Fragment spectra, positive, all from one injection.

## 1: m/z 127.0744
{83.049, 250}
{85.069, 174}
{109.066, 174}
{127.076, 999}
Ion C7H11O2+, likely [M+H]+ of C7H10O2; structure open. Confidence 0.76. Eluted at 0.8 min.
Structure candidates for C7H10O2 [M+H]+, most likely first: 0.14 1-hydroxy-5-methylhexa-1,4-dien-3-one, CC(C)=CC(=O)C=CO; 0.05 1,6-Dioxaspiro[4.4]non-3-ene, C1=CC2(CCCO2)OC1; 0.05 2,4-dimethyl-1,3-dioxepine, CC1=CC=COC(C)O1; 0.76 none of these
Peak assignments: 127.076 precursor; 109.066 C7H9O+ (H2O lost); 83.049 C5H7O+ (C2H4O lost)

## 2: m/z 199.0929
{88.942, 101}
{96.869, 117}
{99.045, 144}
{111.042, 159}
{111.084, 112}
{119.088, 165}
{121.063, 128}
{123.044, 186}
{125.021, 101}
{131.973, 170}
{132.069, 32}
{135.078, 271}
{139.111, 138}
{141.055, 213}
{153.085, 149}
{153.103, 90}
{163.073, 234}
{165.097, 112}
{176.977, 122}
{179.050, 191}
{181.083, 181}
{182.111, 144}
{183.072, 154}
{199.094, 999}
Ion formula C8H16NaO4+; adduct and structure open. This ion alone may not settle the call. Eluted at 1.0 min.

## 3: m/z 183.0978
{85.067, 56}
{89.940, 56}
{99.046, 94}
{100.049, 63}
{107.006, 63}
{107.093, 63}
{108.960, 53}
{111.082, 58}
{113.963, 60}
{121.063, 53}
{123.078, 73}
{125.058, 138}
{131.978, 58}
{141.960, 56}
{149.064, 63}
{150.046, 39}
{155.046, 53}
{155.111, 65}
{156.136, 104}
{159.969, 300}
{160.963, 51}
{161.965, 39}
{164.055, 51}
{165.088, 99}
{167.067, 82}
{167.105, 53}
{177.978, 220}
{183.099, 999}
Reads as inorganic or metal-containing ion. A better scan would help confirm this. Confidence 0.76. Eluted at 1.3 min.

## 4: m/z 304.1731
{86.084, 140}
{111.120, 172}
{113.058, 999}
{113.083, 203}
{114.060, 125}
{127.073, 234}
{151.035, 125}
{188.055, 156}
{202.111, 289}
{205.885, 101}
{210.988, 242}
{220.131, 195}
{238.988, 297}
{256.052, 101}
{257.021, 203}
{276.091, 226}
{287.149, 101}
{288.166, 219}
Ion formula probably C14H26NO6+. A better scan would help confirm this. Eluted at 0.9 min.

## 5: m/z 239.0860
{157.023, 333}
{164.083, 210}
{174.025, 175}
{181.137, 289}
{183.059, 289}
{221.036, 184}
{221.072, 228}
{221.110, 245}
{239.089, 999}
Ion formula probably C10H16NaO5+. This ion alone may not settle the call. Eluted at 1.0 min.

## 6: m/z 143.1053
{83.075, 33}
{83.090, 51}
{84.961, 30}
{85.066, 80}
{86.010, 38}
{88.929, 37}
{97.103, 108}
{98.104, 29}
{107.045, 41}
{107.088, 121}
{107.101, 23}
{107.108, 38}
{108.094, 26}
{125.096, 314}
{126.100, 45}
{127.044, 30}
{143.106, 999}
Ion C8H15O2+, likely [M+H]+ of C8H14O2; structure open. Likely class: Lactones. A better scan would help confirm this. Confidence 0.92. Eluted at 1.3 min.
Structure candidates for C8H14O2 [M+H]+, most likely first: 0.34 CCCC1CCCC(=O)O1; 0.11 gamma-Octanolactone, CCCCC1CCC(=O)O1; 0.55 none of these
Peak assignments: 143.106 precursor; 125.096 C8H13O+ (H2O lost); 97.103 C7H13+ (CH2O2 lost); 85.066 C5H9O+ (C3H6O lost)

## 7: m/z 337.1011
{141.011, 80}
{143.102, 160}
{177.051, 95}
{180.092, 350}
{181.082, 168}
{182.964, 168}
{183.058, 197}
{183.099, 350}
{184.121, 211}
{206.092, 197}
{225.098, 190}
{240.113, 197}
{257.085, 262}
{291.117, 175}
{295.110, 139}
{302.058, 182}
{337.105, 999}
Ion formula probably C18H18NaO5+. This ion alone may not settle the call. Eluted at 1.5 min.

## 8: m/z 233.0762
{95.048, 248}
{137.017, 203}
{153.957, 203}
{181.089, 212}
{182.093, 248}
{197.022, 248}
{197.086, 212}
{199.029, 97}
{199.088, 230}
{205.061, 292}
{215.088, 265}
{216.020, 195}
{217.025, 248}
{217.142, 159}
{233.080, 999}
Ion formula probably C11H14NaO4+. This ion alone may not settle the call. Much of the strong signal is not assigned to this ion. Eluted at 0.8 min.

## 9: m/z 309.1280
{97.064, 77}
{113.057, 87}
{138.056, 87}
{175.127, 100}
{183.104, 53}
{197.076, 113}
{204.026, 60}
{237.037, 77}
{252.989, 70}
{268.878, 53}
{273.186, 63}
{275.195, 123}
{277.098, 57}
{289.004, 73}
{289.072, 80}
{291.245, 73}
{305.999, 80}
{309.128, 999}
Ion formula probably C14H22NaO6+. This ion alone may not settle the call. Eluted at 1.5 min.

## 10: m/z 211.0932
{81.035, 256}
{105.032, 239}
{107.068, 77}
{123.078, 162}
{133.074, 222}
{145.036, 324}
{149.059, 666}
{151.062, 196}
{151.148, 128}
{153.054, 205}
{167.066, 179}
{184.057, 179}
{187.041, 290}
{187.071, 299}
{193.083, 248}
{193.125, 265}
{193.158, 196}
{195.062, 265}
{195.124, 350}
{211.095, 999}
Ion formula probably C9H16NaO4+. This ion alone may not settle the call. Eluted at 1.0 min.

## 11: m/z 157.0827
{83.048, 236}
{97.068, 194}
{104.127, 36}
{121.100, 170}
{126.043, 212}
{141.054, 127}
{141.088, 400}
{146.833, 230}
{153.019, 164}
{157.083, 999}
Ion formula probably C6H14NaO3+. A better scan would help confirm this. Eluted at 1.0 min.

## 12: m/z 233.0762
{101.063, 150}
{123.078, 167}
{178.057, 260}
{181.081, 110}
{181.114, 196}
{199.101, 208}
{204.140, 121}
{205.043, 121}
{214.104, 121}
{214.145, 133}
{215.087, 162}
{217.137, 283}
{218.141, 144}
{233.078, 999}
Ion formula probably C11H14NaO4+. A better scan would help confirm this. Much of the strong signal is not assigned to this ion. Eluted at 1.2 min.

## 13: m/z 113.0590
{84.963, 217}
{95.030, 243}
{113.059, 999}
Ion formula probably C6H9O2+. A better scan would help confirm this. Eluted at 1.1 min.

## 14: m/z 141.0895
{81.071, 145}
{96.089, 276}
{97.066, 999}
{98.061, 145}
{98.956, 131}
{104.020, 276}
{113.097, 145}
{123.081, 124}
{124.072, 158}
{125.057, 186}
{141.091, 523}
Ion formula C8H13O2+; adduct and structure open. A better scan would help confirm this. Confidence 0.96. Eluted at 1.1 min.
Peak assignments: 141.091 precursor; 123.081 C8H11O+ (H2O lost); 113.097 C7H13O+ (CO lost); 97.066 C6H9O+ (C2H4O lost); 81.071 C6H9+ (C2H4O2 lost)

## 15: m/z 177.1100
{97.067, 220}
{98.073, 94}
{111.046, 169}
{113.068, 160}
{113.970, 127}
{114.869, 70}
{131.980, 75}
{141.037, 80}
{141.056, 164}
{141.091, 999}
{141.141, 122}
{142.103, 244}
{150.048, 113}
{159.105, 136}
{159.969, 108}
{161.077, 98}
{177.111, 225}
Ion formula probably C8H17O4+. A better scan would help confirm this. Much of the strong signal is not assigned to this ion. Eluted at 1.0 min.

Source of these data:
Acquired on: maXis
Study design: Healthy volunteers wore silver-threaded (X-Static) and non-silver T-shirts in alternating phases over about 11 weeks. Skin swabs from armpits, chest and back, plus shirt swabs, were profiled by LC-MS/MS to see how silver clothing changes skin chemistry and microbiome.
Run details: run type: blank; method: reverse phase C18, positive ESI, Maxis Impact II
Dataset: Lululemon clothes study
Accession: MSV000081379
